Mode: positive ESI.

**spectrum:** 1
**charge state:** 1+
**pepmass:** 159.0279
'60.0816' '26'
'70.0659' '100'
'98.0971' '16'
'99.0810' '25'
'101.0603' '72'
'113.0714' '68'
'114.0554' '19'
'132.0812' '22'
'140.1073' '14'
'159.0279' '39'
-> Likely inorganic or metal-containing ion. This scan alone may not settle the call. (p = 0.78). Observed at 0.5 min.

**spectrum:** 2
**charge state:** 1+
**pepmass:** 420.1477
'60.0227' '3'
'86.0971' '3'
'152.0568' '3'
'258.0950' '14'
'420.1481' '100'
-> Likely formula C15H27NO11 ([M+Na]+, ion C15H27NNaO11+). This scan alone may not settle the call. (p = 0.78). Observed at 0.4 min.
Fragment ions: 86.0971 C5H12N+; 152.0568 C4H10NO5+; 258.0950 C9H17NNaO6+; 420.1481 C15H27NNaO11+ precursor

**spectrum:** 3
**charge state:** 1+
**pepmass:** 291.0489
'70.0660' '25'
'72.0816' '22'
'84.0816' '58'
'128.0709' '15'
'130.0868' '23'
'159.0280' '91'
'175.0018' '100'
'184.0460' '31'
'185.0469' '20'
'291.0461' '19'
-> Likely formula C10H12N4O4 ([M+K]+, ion C10H12KN4O4+). Another ion of the same compound would help confirm this. (p = 0.78). Observed at 0.3 min.
Fragment ions: 70.0660 C4H8N+; 72.0816 C4H10N+; 84.0816 C5H10N+; 128.0709 C6H10NO2+; 175.0018 C5H4KN4O+; 185.0469 C9H5N4O+

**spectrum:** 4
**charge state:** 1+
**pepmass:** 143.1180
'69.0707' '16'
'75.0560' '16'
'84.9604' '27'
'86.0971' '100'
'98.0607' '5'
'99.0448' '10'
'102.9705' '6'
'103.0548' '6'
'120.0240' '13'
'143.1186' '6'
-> Likely formula C7H14N2O ([M+H]+, ion C7H15N2O+). (p = 0.89). Observed at 0.5 min.
Fragment ions: 69.0707 C5H9+ (loss of C2H6N2O); 75.0560 C2H7N2O+ (loss of C5H8); 86.0971 C5H12N+ (loss of C2H3NO); 98.0607 C5H8NO+ (loss of C2H7N); 143.1186 C7H15N2O+ precursor

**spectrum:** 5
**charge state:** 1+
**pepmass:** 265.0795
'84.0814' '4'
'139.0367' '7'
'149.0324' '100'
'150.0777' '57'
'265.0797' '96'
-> [M+Na]+ of C10H14N2O5, probably Thymidine, Cc1cn(C2CC(O)C(CO)O2)c(=O)[nH]c1=O. Class: Pyrimidine nucleosides. (p = 0.79). Observed at 0.5 min.
Fragment ions: 84.0814 C5H10N+; 139.0367 C5H8NaO3+; 149.0324 C5H6N2NaO2+; 265.0797 C10H14N2NaO5+ precursor
Chance of each structure for C10H14N2O5 [M+Na]+: 79% Thymidine, Cc1cn(C2CC(O)C(CO)O2)c(=O)[nH]c1=O; 21% something else

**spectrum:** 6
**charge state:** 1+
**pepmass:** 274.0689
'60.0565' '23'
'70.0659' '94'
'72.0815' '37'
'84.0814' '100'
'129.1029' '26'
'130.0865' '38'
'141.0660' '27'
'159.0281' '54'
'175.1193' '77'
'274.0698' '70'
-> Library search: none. Formula: undetermined. By mass alone: 141.0660 C6H9N2O2+, 130.0865 C6H12NO2+, 129.1029 C6H13N2O+, 84.0814 C5H10N+, 72.0815 C4H10N+, 70.0659 C4H8N+. Observed at 0.3 min.

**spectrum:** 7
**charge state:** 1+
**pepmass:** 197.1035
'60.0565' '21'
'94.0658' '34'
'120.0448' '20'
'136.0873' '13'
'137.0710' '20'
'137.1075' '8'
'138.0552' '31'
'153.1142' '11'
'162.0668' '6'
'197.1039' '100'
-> Tentative composition C8H13N4O2+. (p = 0.75). Observed at 0.5 min.
Fragment ions: 94.0658 C6H8N+; 120.0448 C7H6NO+ (loss of CH7N3O); 136.0873 C7H10N3+ (loss of CH3NO2); 137.0710 C7H9N2O+ (loss of CH4N2O); 138.0552 C7H8NO2+ (loss of CH5N3); 153.1142 C7H13N4+ (loss of CO2); 162.0668 C8H8N3O+ (loss of H2O + NH3); 197.1039 C8H13N4O2+ precursor

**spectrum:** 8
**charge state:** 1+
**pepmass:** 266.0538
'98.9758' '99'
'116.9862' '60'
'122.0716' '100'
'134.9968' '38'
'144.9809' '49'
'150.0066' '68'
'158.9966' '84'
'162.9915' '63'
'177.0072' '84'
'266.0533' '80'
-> Likely formula C9H13N3O4 ([M+K]+, ion C9H13KN3O4+). (p = 0.84). Observed at 0.3 min.
Fragment ions: 116.9862 C4H2KN2+; 122.0716 C6H8N3+; 134.9968 C4H4KN2O+; 150.0066 C4H5KN3O+; 158.9966 C6H4KN2O+; 162.9915 C5H4KN2O2+; 177.0072 C6H6KN2O2+ (loss of C3H7NO2); 266.0533 C9H13KN3O4+ precursor
Chance of each structure for C9H13N3O4 [M+K]+: 28% Deoxycytidine, N=c1ccn(C2CC(O)C(CO)O2)c(O)n1; 72% something else

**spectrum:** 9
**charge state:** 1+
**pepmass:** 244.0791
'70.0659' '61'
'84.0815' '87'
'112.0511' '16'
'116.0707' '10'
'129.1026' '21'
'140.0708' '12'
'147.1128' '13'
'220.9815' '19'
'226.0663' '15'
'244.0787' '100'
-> Likely formula C8H15NO6 ([M+Na]+, ion C8H15NNaO6+). (p = 0.90). Observed at 0.3 min.
Fragment ions: 70.0659 C4H8N+; 84.0815 C5H10N+; 116.0707 C5H10NO2+; 140.0708 C7H10NO2+; 244.0787 C8H15NNaO6+ precursor
Chance of each structure for C8H15NO6 [M+Na]+: 21% CN(C=O)C1C(O)OC(CO)C(O)C1O; 17% N-acetylglucosamine, CC(=O)NC1C(O)OC(CO)C(O)C1O; 62% something else

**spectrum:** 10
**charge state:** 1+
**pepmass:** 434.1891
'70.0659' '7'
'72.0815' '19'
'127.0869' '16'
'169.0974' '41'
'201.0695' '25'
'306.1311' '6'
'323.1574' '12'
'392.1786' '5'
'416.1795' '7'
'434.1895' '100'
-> Likely formula C17H31N5O4S2 ([M+H]+, ion C17H32N5O4S2+). Class: Carboxylic acids and derivatives. (p = 0.87). Observed at 0.4 min.
Fragment ions: 70.0659 C4H8N+; 72.0815 C4H10N+; 127.0869 C6H11N2O+; 169.0974 C8H13N2O2+; 306.1311 C12H24N3O2S2+; 323.1574 C12H27N4O2S2+; 392.1786 C15H30N5O3S2+ (loss of C2H2O); 416.1795 C17H30N5O3S2+ (loss of H2O); 434.1895 C17H32N5O4S2+ precursor

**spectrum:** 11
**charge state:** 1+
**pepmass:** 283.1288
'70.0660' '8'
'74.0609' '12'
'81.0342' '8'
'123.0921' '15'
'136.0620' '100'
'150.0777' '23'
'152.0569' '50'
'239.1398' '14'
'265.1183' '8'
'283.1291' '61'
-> The ion is C13H19N2O5+. This scan alone may not settle the call. Observed at 0.4 min.

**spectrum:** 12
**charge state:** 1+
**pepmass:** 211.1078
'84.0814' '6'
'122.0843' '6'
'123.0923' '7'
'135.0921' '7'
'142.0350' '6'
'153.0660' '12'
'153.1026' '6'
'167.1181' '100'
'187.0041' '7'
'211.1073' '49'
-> The ion is C10H15N2O3+. This scan alone may not settle the call. (p = 0.97). Observed at 0.3 min.
Fragment ions: 84.0814 C5H10N+; 123.0923 C7H11N2+ (loss of C3H4O3); 135.0921 C8H11N2+ (loss of C2H4O3); 153.0660 C7H9N2O2+ (loss of C3H6O); 153.1026 C8H13N2O+ (loss of C2H2O2); 167.1181 C9H15N2O+ (loss of CO2); 211.1073 C10H15N2O3+ precursor

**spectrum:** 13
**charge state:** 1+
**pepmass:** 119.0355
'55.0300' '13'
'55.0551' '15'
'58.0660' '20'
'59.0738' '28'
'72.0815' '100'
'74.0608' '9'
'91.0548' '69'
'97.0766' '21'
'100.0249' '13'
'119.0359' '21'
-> Tentative composition C5H3N4+. Another ion of the same compound would help confirm this. Observed at 0.4 min.

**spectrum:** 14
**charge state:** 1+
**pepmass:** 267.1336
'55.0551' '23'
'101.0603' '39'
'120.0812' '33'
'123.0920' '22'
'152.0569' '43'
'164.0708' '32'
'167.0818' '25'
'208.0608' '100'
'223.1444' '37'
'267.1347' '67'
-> Tentative composition C13H19N2O4+. This scan alone may not settle the call. (p = 0.81). Observed at 0.4 min.
Fragment ions: 55.0551 C4H7+; 101.0603 C5H9O2+; 120.0812 C8H10N+; 123.0920 C7H11N2+; 164.0708 C9H10NO2+; 167.0818 C8H11N2O2+; 208.0608 C10H10NO4+ (loss of C3H9N); 223.1444 C12H19N2O2+ (loss of CO2); 267.1347 C13H19N2O4+ precursor

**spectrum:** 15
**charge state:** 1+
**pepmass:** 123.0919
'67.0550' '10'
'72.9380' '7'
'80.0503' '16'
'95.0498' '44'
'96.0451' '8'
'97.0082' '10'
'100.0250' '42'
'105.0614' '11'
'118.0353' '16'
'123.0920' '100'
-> Tentative composition C7H11N2+. The call may need more than this one scan. Observed at 0.5 min.

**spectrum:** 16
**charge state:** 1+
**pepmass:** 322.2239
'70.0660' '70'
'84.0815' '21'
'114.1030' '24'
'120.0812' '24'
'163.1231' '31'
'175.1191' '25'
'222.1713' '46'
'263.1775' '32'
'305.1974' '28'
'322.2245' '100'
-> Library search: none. Formula: undetermined. Losses from the precursor: NH3 to 305.1974. By mass alone: 163.1231 C10H15N2+, 120.0812 C8H10N+, 114.1030 C5H12N3+, 84.0815 C5H10N+, 70.0660 C4H8N+. Observed at 0.5 min.

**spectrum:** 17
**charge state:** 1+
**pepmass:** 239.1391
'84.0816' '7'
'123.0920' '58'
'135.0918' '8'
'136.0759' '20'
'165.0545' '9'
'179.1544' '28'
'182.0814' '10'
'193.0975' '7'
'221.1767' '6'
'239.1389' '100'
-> Tentatively NCCCNC(Cc1ccc(O)cc1)C(=O)O or a related isomer (C12H18N2O3, [M+H]+). (p = 0.50). Observed at 0.4 min.
Fragment ions: 84.0816 C5H10N+; 123.0920 C7H11N2+; 135.0918 C8H11N2+; 136.0759 C8H10NO+; 165.0545 C9H9O3+ (loss of C3H10N2); 182.0814 C9H12NO3+ (loss of C3H7N); 193.0975 C10H13N2O2+ (loss of C2H6O); 239.1389 C12H19N2O3+ precursor
Chance of each structure for C12H18N2O3 [M+H]+: 38% NCCCNC(Cc1ccc(O)cc1)C(=O)O; 62% something else

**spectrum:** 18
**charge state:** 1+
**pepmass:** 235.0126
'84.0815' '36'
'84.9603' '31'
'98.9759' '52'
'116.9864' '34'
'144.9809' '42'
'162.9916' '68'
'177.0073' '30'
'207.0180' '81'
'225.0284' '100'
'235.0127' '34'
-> Probably not a sample metabolite as such: calcium adduct ion, CaC6H11O7+. (p = 0.51). Observed at 0.3 min.

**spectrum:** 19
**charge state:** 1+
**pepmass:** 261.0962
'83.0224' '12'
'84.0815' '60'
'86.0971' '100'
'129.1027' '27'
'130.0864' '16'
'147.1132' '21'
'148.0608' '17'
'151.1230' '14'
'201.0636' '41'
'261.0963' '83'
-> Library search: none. Formula: undetermined. By mass alone: 130.0864 C6H12NO2+, 129.1027 C6H13N2O+, 86.0971 C5H12N+, 84.0815 C5H10N+. Observed at 0.5 min.

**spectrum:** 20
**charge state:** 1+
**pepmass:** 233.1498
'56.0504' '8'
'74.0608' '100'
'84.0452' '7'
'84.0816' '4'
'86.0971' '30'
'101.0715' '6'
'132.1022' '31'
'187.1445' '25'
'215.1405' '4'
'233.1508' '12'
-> Likely formula C10H20N2O4 ([M+H]+, ion C10H21N2O4+). (p = 0.98). Observed at 0.5 min.
Fragment ions: 56.0504 C3H6N+; 74.0608 C3H8NO+; 84.0452 C4H6NO+; 84.0816 C5H10N+; 86.0971 C5H12N+; 101.0715 C4H9N2O+; 132.1022 C6H14NO2+; 187.1445 C9H19N2O2+ (loss of CH2O2); 215.1405 C10H19N2O3+ (loss of H2O); 233.1508 C10H21N2O4+ precursor
Chance of each structure for C10H20N2O4 [M+H]+: 30% Threonylleucine, CC(C)CC(NC(=O)C(N)C(C)O)C(=O)O; 10% Thr-Ile, CCC(C)C(NC(=O)C(N)C(C)O)C(=O)O; 60% something else

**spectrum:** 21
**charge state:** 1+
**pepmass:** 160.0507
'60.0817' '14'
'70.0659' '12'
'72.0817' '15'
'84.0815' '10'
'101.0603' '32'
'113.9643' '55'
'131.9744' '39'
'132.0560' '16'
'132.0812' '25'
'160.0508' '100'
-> The ion is C8H6N3O+. Another ion of the same compound would help confirm this. Observed at 0.6 min.

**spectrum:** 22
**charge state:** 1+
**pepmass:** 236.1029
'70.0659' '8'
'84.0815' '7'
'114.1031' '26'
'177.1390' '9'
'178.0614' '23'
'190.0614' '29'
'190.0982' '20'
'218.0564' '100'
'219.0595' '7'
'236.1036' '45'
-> The ion is C11H14N3O3+. This scan alone may not settle the call. Observed at 0.5 min.

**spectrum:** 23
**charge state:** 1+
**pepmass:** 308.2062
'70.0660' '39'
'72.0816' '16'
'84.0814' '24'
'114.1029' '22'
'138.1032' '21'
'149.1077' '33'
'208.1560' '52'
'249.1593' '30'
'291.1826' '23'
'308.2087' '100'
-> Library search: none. Formula: undetermined. By mass alone: 138.1032 C7H12N3+, 114.1029 C5H12N3+, 84.0814 C5H10N+, 72.0816 C4H10N+, 70.0660 C4H8N+. Observed at 0.4 min.

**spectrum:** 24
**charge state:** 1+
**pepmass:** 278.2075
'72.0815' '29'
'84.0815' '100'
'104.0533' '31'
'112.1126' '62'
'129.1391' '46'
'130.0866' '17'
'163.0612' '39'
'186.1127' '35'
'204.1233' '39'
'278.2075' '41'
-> Likely formula C12H27N3O4 ([M+H]+, ion C12H28N3O4+). (p = 0.72). Observed at 0.4 min.
Fragment ions: 72.0815 C4H10N+; 84.0815 C5H10N+; 112.1126 C7H14N+; 129.1391 C7H17N2+; 130.0866 C6H12NO2+; 186.1127 C9H16NO3+ (loss of C3H12N2O); 204.1233 C9H18NO4+ (loss of C3H10N2); 278.2075 C12H28N3O4+ precursor
Chance of each structure for C12H27N3O4 [M+H]+: 7% NCCCNCCCCNCC(=O)C(O)C(O)CO (in silico); 5% NCCCNCCCCNC(=O)CC(O)C(O)CO (in silico); 88% something else

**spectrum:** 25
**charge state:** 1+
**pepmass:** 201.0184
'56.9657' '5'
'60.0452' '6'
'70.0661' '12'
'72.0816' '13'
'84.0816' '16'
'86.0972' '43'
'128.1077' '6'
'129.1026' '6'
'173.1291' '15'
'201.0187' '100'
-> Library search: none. Formula: undetermined. By mass alone: 60.0452 C2H6NO+. Observed at 0.5 min.

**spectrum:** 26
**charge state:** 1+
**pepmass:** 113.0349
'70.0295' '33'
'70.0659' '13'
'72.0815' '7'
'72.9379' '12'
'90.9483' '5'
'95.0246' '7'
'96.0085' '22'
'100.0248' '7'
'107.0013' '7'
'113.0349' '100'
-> Likely formula C4H4N2O2 ([M+H]+, ion C4H5N2O2+). Observed at 0.3 min.

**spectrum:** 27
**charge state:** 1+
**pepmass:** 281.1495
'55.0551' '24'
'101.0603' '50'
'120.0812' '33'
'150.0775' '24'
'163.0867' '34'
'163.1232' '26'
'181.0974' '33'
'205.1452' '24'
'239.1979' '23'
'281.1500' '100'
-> The ion is C14H21N2O4+. This scan alone may not settle the call. (p = 0.96). Observed at 0.5 min.
Fragment ions: 55.0551 C4H7+; 101.0603 C5H9O2+; 120.0812 C8H10N+; 163.0867 C9H11N2O+; 163.1232 C10H15N2+; 181.0974 C9H13N2O2+; 281.1500 C14H21N2O4+ precursor
Chance of each structure: 30% C[N+](C)(C)CC(=O)NC(Cc1ccc(O)cc1)C(=O)O as [M]+; 8% Val-Tyr, CC(C)C(N)C(=O)NC(Cc1ccc(O)cc1)C(=O)O as [M+H]+; 62% something else

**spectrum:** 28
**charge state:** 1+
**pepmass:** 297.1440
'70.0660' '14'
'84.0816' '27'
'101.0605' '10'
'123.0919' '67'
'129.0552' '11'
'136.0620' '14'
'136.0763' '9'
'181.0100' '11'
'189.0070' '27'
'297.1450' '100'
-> Likely formula C14H20N2O5 ([M+H]+, ion C14H21N2O5+). This scan alone may not settle the call. (p = 0.80). Observed at 0.5 min.
Fragment ions: 70.0660 C4H8N+; 84.0816 C5H10N+; 101.0605 C5H9O2+; 123.0919 C7H11N2+; 129.0552 C6H9O3+; 136.0763 C8H10NO+; 297.1450 C14H21N2O5+ precursor
Chance of each structure for C14H20N2O5 [M+H]+: 7% CC(=O)NC(CCCCn1cc(O)c(=O)cc1C)C(=O)O (in silico); 3% CC(=O)NC(CCCCn1ccc(=O)c(O)c1C)C(=O)O (in silico); 90% something else

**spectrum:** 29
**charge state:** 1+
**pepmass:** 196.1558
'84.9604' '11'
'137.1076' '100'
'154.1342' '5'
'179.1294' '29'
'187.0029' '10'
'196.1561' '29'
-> Likely formula C9H17N5 ([M+H]+, ion C9H18N5+). (p = 0.87). Observed at 0.3 min.
Fragment ions: 137.1076 C8H13N2+ (loss of CH5N3); 154.1342 C8H16N3+ (loss of CH2N2); 179.1294 C9H15N4+ (loss of NH3); 196.1561 C9H18N5+ precursor

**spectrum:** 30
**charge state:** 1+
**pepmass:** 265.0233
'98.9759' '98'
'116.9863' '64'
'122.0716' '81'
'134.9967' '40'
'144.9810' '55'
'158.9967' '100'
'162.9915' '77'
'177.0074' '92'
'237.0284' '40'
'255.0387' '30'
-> Probably not a sample metabolite as such: calcium adduct ion, CaC7H13O8+. (p = 0.52). Observed at 0.3 min.

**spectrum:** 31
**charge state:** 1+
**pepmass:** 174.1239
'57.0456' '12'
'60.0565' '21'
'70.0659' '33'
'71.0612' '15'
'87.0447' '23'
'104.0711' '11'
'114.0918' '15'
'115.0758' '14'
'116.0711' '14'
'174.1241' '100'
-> Likely formula C7H15N3O2 ([M+H]+, ion C7H16N3O2+). (p = 0.89). Observed at 0.4 min.
Fragment ions: 57.0456 C2H5N2+; 70.0659 C4H8N+; 71.0612 C3H7N2+; 87.0447 C4H7O2+ (loss of C3H9N3); 104.0711 C4H10NO2+ (loss of C3H6N2); 114.0918 C6H12NO+ (loss of CH4N2O); 115.0758 C6H11O2+ (loss of CH5N3); 116.0711 C5H10NO2+ (loss of C2H6N2); 174.1241 C7H16N3O2+ precursor
Chance of each structure for C7H15N3O2 [M+H]+: 21% CN=C(NC)NCCCC(=O)O (in silico); 79% something else

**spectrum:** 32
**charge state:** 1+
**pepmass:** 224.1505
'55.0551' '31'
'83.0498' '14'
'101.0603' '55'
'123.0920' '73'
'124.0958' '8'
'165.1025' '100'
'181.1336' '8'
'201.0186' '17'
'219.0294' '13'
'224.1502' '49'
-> Likely formula C10H17N5O ([M+H]+, ion C10H18N5O+). (p = 0.72). Observed at 0.5 min.
Fragment ions: 55.0551 C4H7+; 83.0498 C5H7O+; 123.0920 C7H11N2+; 165.1025 C9H13N2O+ (loss of CH5N3); 224.1502 C10H18N5O+ precursor

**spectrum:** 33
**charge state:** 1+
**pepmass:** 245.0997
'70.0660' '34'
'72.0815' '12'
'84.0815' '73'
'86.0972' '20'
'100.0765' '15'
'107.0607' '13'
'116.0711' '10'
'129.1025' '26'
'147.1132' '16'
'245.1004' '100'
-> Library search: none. Formula: undetermined. By mass alone: 129.1025 C6H13N2O+, 116.0711 C5H10NO2+, 107.0607 C6H7N2+, 100.0765 C5H10NO+, 86.0972 C5H12N+, 84.0815 C5H10N+, 72.0815 C4H10N+. Observed at 0.5 min.

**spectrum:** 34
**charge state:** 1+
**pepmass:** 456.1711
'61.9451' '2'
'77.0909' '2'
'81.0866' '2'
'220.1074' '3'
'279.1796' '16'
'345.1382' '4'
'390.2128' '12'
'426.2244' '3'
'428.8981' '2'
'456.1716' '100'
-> Likely formula C17H31N5O4S2 ([M+Na]+, ion C17H31N5NaO4S2+). Another ion of the same compound would help confirm this. (p = 0.81). Observed at 0.4 min.
Fragment ions: 279.1796 C12H24N4NaO2+; 390.2128 C17H29N5NaO4+ (loss of H2S2); 456.1716 C17H31N5NaO4S2+ precursor

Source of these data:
Source: Rattus norvegicus
MS platform: Q Exactive
Strain: Sprague Dawley
Method: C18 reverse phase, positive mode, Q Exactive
Extract: methanol-water methanol-water (1:1)
Sleep: sleep deprivation
Material: feces
Treatment: control diet
Latitude and longitude as deposited: 42.06 N, 87.67 W
Time: time point 4
Title: ONR Primary - Stool and Plasma
Tags: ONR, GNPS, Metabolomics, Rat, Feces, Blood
